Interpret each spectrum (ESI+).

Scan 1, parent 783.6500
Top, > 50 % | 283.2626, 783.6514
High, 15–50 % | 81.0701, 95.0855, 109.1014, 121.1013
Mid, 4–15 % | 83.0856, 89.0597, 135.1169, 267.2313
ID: Ion formula probably C48H88NaO6+. tR 596 s.
Peak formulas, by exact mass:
81.0701: C6H9+
83.0856: C6H11+
95.0855: C7H11+
109.1014: C8H13+
267.2313: C17H31O2+
283.2626: C18H35O2+
783.6514: C48H88NaO6+ precursor

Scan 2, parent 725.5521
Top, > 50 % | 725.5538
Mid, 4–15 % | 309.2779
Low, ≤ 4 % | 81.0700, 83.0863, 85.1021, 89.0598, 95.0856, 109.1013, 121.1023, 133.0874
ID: Small ions: 109.1013 C8H13+, 95.0856 C7H11+, 89.0598 C4H9O2+, 85.1021 C6H13+, 83.0863 C6H11+, 81.0700 C6H9+. tR 592 s.

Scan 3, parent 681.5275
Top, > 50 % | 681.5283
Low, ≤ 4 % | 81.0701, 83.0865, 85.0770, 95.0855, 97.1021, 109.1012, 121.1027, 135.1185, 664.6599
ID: Small ions: 109.1012 C8H13+, 97.1021 C7H13+, 95.0855 C7H11+, 83.0865 C6H11+, 81.0701 C6H9+. tR 594 s.

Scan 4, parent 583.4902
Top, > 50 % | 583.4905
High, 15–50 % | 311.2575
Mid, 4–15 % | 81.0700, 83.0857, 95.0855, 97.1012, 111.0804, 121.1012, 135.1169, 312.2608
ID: Small ions: 97.1012 C7H13+, 95.0855 C7H11+, 83.0857 C6H11+, 81.0700 C6H9+. tR 599 s.

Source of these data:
Listed for the study as a whole: Homo sapiens, Propionibacterium acnes
Instrument: Q Exactive
Preparation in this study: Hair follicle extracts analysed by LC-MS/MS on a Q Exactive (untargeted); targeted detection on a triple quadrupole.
Project: hair follicles propimycin detection
